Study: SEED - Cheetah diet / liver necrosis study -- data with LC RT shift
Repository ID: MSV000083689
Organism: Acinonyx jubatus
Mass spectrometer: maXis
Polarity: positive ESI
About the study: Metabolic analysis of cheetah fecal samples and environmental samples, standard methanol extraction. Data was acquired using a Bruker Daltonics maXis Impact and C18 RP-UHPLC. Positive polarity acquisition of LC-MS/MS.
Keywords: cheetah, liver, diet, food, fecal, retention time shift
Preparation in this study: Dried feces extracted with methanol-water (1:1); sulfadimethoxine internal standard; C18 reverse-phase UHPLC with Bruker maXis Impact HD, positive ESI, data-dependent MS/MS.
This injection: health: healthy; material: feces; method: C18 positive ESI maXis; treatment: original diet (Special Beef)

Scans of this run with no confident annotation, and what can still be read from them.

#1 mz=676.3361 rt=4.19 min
- 126.023  15 (C2H8NO3S+)
- 127.039  22 (C6H7O3+)
- 145.050  22 (C6H9O4+)
- 187.060  36 (C8H11O5+)
- 205.071  15 (C8H13O6+)
- 353.247  42 (C24H33O2+)
- 416.214  27 (C16H34NO11+)
- 423.082  56 (C15H21NO11S+•)
- 425.221  20 (C19H37O8S+)
- 441.094  21 (C15H23NO12S+•)
- 478.262  100
- 479.265  24
- 497.084  73
- 557.102  24
Interpretation: Best ion formula, uncertain: C32H54NO12S+. Estimated probability 0.55.

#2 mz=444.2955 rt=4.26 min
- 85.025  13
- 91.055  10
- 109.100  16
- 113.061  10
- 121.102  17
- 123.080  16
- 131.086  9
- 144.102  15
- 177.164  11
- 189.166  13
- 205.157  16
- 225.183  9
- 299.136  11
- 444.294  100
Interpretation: Best ion formula, uncertain: C23H42NO7+. This scan alone may not settle the call.

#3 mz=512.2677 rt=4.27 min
- 85.029  29 (C4H5O2+)
- 126.022  50 (C2H8NO3S+)
- 144.102  19 (C7H14NO2+)
- 195.175  11 (C13H23O+)
- 241.181  15 (C14H25O3+)
- 259.191  26 (C14H27O4+)
- 297.206  17 (C17H29O4+)
- 330.174  20 (C16H28NO4S+)
- 335.236  17 (C24H31O+)
- 383.291  17
- 384.276  100 (C21H38NO5+)
- 385.278  35
- 509.289  93
- 510.292  50
Interpretation: Best ion formula, uncertain: C26H42NO7S+. Estimated probability 0.72.

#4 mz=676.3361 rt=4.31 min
- 126.023  9 (C2H8NO3S+)
- 208.065  13 (C7H14NO4S+)
- 227.143  12 (C16H19O+)
- 253.159  13 (C18H21O+)
- 317.227  12 (C24H29+)
- 335.238  83 (C24H31O+)
- 336.241  21
- 353.248  15 (C24H33O2+)
- 460.253  65
- 461.255  20
- 478.262  100
- 479.265  28
- 480.264  9
- 496.273  10 (C26H42NO6S+)
Interpretation: Likely formula C32H53NO12S ([M+H]+, ion C32H54NO12S+). Class: Steroids and steroid derivatives. Estimated probability 0.83.

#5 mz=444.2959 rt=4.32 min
- 85.028  8 (C4H5O2+)
- 99.081  12 (C6H11O+)
- 109.065  11 (C7H9O+)
- 141.126  9
- 144.102  13 (C7H14NO2+)
- 151.077  9 (C9H11O2+)
- 155.107  20 (C9H15O2+)
- 205.160  12 (C14H21O+)
- 223.169  32 (C14H23O2+)
- 224.174  7
- 253.107  27
- 367.212  8 (C20H31O6+ (loss of C3H11NO))
- 426.286  17 (C23H40NO6+ (loss of H2O))
- 444.295  100 (precursor)
Interpretation: Best ion formula, uncertain: C23H42NO7+. Estimated probability 0.59.

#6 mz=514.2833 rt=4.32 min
- 126.022  30 (C2H8NO3S+)
- 199.149  16 (C15H19+)
- 209.134  13 (C16H17+)
- 227.143  32 (C16H19O+)
- 235.149  13 (C18H19+)
- 253.159  15 (C18H21O+)
- 317.228  33 (C24H29+)
- 335.237  100 (C24H31O+)
- 336.241  25
- 353.248  47 (C24H33O2+)
- 354.252  14
- 460.252  35 (C26H38NO4S+ (loss of 3 H2O))
- 461.254  12
- 478.263  33 (C26H40NO5S+ (loss of 2 H2O))
Interpretation: [M+H]+ of C26H43NO7S, probably 7-oxo-taurodeoxycholate, CC(CCC(=O)NCCS(=O)(=O)O)C1CCC2C3C(=O)CC4CC(O)CCC4(C)C3CC(O)C12C. Class: Steroids and steroid derivatives. Estimated probability 0.70.
Structure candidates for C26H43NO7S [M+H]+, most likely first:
  0.70 7-oxo-taurodeoxycholate, CC(CCC(=O)NCCS(=O)(=O)O)C1CCC2C3C(=O)CC4CC(O)CCC4(C)C3CC(O)C12C
  0.30 other

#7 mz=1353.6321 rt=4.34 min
- 109.028  4
- 127.039  15 (C6H7O3+)
- 145.050  4
- 163.060  7 (C6H11O5+)
- 169.050  11 (C8H9O4+)
- 187.061  18 (C8H11O5+)
- 229.071  20 (C10H13O6+)
- 247.081  100 (C10H15O7+)
- 248.085  11
- 421.347  7 (C30H45O+)
- 439.358  13 (C30H47O2+)
- 440.362  4
- 457.368  12 (C30H49O3+)
- 458.373  4
Interpretation: Best ion formula, uncertain: C63H101O31+. Estimated probability 0.89.

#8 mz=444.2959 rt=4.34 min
- 85.029  14 (C4H5O2+)
- 95.086  10 (C7H11+)
- 99.081  12 (C6H11O+)
- 109.066  12 (C7H9O+)
- 117.072  9
- 135.080  8 (C9H11O+)
- 144.103  18 (C7H14NO2+)
- 205.163  8
- 223.170  30 (C14H23O2+)
- 253.108  11
- 367.212  10 (C20H31O6+ (loss of C3H11NO))
- 426.282  9
- 442.285  8
- 444.295  100 (precursor)
Interpretation: Best ion formula, uncertain: C23H42NO7+. Estimated probability 0.80.
